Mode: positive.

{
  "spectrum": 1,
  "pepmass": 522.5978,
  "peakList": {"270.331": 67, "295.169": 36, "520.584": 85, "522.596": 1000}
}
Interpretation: Ion formula C36H76N+; adduct and structure open. It comes off at 11.8 min.

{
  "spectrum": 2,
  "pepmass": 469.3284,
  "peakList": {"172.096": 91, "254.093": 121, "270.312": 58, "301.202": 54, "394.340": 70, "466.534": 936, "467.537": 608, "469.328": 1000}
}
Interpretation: Best ion formula, uncertain: C28H46NaO4+. This ion alone may not settle the call. Much of the strong signal is not assigned to this ion. It comes off at 11.1 min.

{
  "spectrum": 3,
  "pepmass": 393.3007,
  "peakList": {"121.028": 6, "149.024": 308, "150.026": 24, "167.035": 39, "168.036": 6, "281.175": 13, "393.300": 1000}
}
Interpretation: Ion C22H42NaO4+, likely [M+Na]+ of C22H42O4; structure open. It comes off at 9.9 min.

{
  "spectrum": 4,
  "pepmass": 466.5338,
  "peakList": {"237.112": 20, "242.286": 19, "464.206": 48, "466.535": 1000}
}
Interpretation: Ion formula C32H68N+; adduct and structure open. A better scan would help confirm this. It comes off at 11.0 min.

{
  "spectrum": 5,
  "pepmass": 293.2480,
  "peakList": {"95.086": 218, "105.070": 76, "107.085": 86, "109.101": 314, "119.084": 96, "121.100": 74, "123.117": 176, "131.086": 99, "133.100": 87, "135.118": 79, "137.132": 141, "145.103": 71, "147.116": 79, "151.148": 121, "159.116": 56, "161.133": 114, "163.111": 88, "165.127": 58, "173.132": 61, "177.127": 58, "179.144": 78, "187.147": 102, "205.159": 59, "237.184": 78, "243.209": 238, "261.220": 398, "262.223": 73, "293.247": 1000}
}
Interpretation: Tentatively the lipid FA 18:3 methyl ester (C19H32O2, [M+H]+). It comes off at 9.0 min.
Annotated peaks: 293.247 = C19H33O2+ precursor | 261.220 = C18H29O+ (loss of CH4O) | 243.209 = C18H27+ (loss of CH6O2) | 237.184 = C15H25O2+ (loss of C4H8) | 205.159 = C14H21O+ (loss of C5H12O) | 179.144 = C12H19O+ (loss of C7H14O) | 177.127 = C12H17O+ (loss of C7H16O) | 165.127 = C11H17O+ (loss of C8H16O) | 163.111 = C11H15O+ (loss of C8H18O) | 161.133 = C12H17+ (loss of C7H16O2) | 159.116 = C12H15+ (loss of C7H18O2) | 151.148 = C11H19+ (loss of C8H14O2) | 147.116 = C11H15+ (loss of C8H18O2) | 137.132 = C10H17+ (loss of C9H16O2) | 135.118 = C10H15+ (loss of C9H18O2) | 133.100 = C10H13+ (loss of C9H20O2) | 131.086 = C10H11+ (loss of C9H22O2) | 123.117 = C9H15+ (loss of C10H18O2) | 121.100 = C9H13+ (loss of C10H20O2) | 109.101 = C8H13+ (loss of C11H20O2) | 107.085 = C8H11+ (loss of C11H22O2) | 105.070 = C8H9+ (loss of C11H24O2) | 95.086 = C7H11+ (loss of C12H22O2)

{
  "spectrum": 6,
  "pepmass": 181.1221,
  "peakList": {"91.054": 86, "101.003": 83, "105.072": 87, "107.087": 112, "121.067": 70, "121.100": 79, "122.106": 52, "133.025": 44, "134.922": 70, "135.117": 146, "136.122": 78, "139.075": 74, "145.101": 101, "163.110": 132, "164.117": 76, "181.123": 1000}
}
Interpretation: Ion formula C11H17O2+; adduct and structure open. A better scan would help confirm this. It comes off at 3.2 min.

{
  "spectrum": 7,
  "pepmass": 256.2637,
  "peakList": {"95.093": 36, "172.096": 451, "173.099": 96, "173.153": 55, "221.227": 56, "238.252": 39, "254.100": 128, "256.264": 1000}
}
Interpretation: Best ion formula, uncertain: C16H34NO+. It comes off at 9.3 min.

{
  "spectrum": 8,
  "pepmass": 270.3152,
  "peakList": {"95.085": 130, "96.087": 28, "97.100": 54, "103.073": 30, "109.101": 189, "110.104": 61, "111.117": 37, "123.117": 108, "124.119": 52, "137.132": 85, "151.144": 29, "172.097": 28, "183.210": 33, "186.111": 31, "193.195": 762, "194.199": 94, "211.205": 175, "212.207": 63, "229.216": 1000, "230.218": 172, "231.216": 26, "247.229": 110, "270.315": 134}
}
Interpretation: Best ion formula, uncertain: C18H40N+. Much of the strong signal is not assigned to this ion. It comes off at 7.3 min.

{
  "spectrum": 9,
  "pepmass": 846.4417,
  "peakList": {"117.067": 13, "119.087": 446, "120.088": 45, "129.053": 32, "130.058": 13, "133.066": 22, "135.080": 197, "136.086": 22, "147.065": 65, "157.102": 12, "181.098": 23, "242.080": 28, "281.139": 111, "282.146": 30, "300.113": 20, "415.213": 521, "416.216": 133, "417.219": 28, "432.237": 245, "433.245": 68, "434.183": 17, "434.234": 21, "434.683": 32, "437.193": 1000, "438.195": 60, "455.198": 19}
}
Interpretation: Best ion formula, uncertain: C48H64NO12+. This ion alone may not settle the call. It comes off at 3.9 min.
Annotated peaks: 437.193 = C26H29O6+ | 433.245 = C21H37O9+ | 432.237 = C24H34NO6+ | 415.213 = C24H31O6+ | 281.139 = C15H21O5+ | 147.065 = C6H11O4+ | 135.080 = C9H11O+

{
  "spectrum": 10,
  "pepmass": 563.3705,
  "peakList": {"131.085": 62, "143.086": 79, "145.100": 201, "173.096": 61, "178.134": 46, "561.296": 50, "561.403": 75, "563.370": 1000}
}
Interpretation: Small ions: 145.100 C11H13+, 143.086 C11H11+, 131.085 C10H11+. No confident formula. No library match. It comes off at 10.6 min.

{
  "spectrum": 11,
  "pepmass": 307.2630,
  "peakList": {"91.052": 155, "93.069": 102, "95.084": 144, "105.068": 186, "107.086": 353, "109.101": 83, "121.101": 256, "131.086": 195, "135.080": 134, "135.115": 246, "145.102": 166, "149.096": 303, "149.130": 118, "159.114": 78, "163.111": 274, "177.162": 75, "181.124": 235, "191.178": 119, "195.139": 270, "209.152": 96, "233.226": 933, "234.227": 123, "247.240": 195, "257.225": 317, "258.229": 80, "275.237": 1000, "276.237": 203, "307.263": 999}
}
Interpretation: Tentatively the lipid FA 19:3 methyl ester (C20H34O2, [M+H]+). It comes off at 9.4 min.
Annotated peaks: 307.263 = C20H35O2+ precursor | 275.237 = C19H31O+ (loss of CH4O) | 257.225 = C19H29+ (loss of CH6O2) | 247.240 = C18H31+ (loss of C2H4O2) | 233.226 = C17H29+ (loss of C3H6O2) | 195.139 = C12H19O2+ (loss of C8H16) | 191.178 = C14H23+ (loss of C6H12O2) | 163.111 = C11H15O+ (loss of C9H20O) | 149.096 = C10H13O+ (loss of C10H22O) | 145.102 = C11H13+ (loss of C9H22O2) | 135.080 = C9H11O+ (loss of C11H24O) | 131.086 = C10H11+ (loss of C10H24O2) | 121.101 = C9H13+ (loss of C11H22O2) | 109.101 = C8H13+ (loss of C12H22O2) | 107.086 = C8H11+ | 95.084 = C7H11+ | 93.069 = C7H9+

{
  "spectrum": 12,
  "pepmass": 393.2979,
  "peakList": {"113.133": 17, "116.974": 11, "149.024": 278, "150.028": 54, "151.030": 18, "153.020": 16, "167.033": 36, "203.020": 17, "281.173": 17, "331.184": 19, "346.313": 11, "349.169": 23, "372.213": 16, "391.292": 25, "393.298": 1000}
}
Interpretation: Ion C22H42NaO4+, likely [M+Na]+ of C22H42O4; structure open. It comes off at 9.9 min.

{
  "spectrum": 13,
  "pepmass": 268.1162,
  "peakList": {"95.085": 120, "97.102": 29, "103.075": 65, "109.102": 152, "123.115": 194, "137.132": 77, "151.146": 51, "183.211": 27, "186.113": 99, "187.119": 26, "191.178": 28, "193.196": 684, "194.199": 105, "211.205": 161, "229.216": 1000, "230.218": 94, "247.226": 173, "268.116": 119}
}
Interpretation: Small ions: 137.132 C10H17+, 109.102 C8H13+. No confident formula. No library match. It comes off at 7.4 min.

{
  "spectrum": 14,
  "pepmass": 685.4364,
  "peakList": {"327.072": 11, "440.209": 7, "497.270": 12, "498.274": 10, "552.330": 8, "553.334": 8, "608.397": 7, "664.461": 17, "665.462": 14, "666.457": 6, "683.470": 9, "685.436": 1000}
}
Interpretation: Best ion formula, uncertain: C42H63NaO4P+. This ion alone may not settle the call. It comes off at 11.2 min.

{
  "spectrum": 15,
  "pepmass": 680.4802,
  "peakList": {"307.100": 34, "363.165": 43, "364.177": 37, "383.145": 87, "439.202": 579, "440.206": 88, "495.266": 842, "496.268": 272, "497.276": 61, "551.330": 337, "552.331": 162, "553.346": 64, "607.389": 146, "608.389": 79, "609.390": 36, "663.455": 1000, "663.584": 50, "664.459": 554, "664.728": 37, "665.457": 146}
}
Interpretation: [M+NH4]+ of C42H63O4P, probably Tris(2,4-di-tert-butylphenyl)phosphate, CC(C)(C)c1ccc(OP(=O)(Oc2ccc(C(C)(C)C)cc2C(C)(C)C)Oc2ccc(C(C)(C)C)cc2C(C)(C)C)c(C(C)(C)C)c1. Likely class: Organic phosphoric acids and derivatives. It comes off at 11.2 min.
Annotated peaks: 665.457 = C41H64NO4P+• | 664.459 = C42H65O4P+• | 663.455 = C42H64O4P+ (loss of NH3) | 608.389 = C37H55NO4P+ (loss of C5H12) | 607.389 = C38H56O4P+ (loss of C4H11N) | 553.346 = C34H50O4P+ (loss of C8H17N) | 551.330 = C34H48O4P+ (loss of C8H19N) | 495.266 = C30H40O4P+ (loss of C12H27N) | 439.202 = C26H32O4P+
Candidates for C42H63O4P [M+NH4]+, with the chance of each: Tris(2,4-di-tert-butylphenyl)phosphate, CC(C)(C)c1ccc(OP(=O)(Oc2ccc(C(C)(C)C)cc2C(C)(C)C)Oc2ccc(C(C)(C)C)cc2C(C)(C)C)c(C(C)(C)C)c1: 0.83 | other: 0.17

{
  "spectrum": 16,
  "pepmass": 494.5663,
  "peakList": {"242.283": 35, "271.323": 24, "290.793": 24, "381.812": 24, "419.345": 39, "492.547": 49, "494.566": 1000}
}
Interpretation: Ion formula C34H72N+; adduct and structure open. It comes off at 10.9 min.

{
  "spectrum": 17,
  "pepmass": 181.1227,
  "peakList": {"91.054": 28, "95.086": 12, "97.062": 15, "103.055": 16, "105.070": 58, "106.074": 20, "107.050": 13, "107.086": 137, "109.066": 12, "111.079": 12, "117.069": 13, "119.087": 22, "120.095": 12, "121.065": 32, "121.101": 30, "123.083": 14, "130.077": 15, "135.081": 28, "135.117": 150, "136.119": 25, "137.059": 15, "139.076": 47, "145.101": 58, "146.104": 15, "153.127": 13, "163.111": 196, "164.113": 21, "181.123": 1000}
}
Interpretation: [M+H]+ of C11H16O2, probably Dihydroactinidiolide, CC1(C)CCCC2(C)OC(=O)C=C12. Likely class: Benzofurans. It comes off at 3.3 min.
Annotated peaks: 181.123 = C11H17O2+ precursor | 163.111 = C11H15O+ (loss of H2O) | 153.127 = C10H17O+ (loss of CO) | 145.101 = C11H13+ (loss of 2 H2O) | 139.076 = C8H11O2+ (loss of C3H6) | 137.059 = C8H9O2+ (loss of C3H8) | 135.117 = C10H15+ (loss of CH2O2) | 135.081 = C9H11O+ (loss of C2H6O) | 121.101 = C9H13+ (loss of C2H4O2) | 121.065 = C8H9O+ (loss of C3H8O) | 117.069 = C9H9+ (loss of C2H8O2) | 107.086 = C8H11+ (loss of C3H6O2) | 107.050 = C7H7O+ (loss of C4H10O) | 105.070 = C8H9+ (loss of C3H8O2) | 103.055 = C8H7+ (loss of C3H10O2) | 95.086 = C7H11+ (loss of C4H6O2) | 91.054 = C7H7+ (loss of C4H10O2)
Candidates for C11H16O2 [M+H]+, with the chance of each: Dihydroactinidiolide, CC1(C)CCCC2(C)OC(=O)C=C12: 0.80 | other: 0.20

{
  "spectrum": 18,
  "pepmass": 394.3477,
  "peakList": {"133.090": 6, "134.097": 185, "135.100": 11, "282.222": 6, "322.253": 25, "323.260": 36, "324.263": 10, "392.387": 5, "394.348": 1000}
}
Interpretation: [M+H]+ of C28H43N, probably DODPA, CC(C)(C)CC(C)(C)c1ccc(Nc2ccc(C(C)(C)CC(C)(C)C)cc2)cc1. Likely class: Benzene and substituted derivatives. It comes off at 11.0 min.
Annotated peaks: 394.348 = C28H44N+ precursor | 323.260 = C23H33N+• | 322.253 = C23H32N+ (loss of C5H12) | 134.097 = C9H12N+
Candidates for C28H43N [M+H]+, with the chance of each: DODPA, CC(C)(C)CC(C)(C)c1ccc(Nc2ccc(C(C)(C)CC(C)(C)C)cc2)cc1: 0.71 | CCCCCC(C)(C)c1ccc(Nc2ccc(C(C)(C)CCCCC)cc2)cc1: 0.12 | CCC(C)(C)C(C)(C)c1ccc(Nc2ccc(C(C)(C)C(C)(C)CC)cc2)cc1: 0.04 | other: 0.13

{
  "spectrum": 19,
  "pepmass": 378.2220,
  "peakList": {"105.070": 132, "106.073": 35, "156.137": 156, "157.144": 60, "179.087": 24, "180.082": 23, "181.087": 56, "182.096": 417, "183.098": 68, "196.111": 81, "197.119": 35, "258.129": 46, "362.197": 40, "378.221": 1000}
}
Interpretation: Tentatively 4-(1-phenylethyl)-N-[4-(1-phenylethyl)phenyl]aniline, CC(c1ccccc1)c1ccc(Nc2ccc(C(C)c3ccccc3)cc2)cc1 (C28H27N, [M+H]+). Likely class: Benzene and substituted derivatives. It comes off at 8.5 min.
Annotated peaks: 378.221 = C28H28N+ precursor | 258.129 = C19H16N+ (loss of C9H12) | 196.111 = C14H14N+ (loss of C14H14) | 182.096 = C13H12N+ (loss of C15H16) | 180.082 = C13H10N+ (loss of C15H18) | 105.070 = C8H9+
Candidates for C28H27N [M+H]+, with the chance of each: 4-(1-phenylethyl)-N-[4-(1-phenylethyl)phenyl]aniline, CC(c1ccccc1)c1ccc(Nc2ccc(C(C)c3ccccc3)cc2)cc1: 0.67 | other: 0.33

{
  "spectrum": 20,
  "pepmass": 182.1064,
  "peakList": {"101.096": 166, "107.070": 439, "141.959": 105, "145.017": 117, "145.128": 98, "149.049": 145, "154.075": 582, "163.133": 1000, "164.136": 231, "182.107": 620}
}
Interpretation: Neutral losses: C2H4 to 154.075. No confident formula. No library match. It comes off at 2.8 min.

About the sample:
Species: Cyanobacteria
Mass spectrometer: maXis
Dataset: Cyanobacteria Plate 32 33 34
Keywords: cyanobacterial extracts
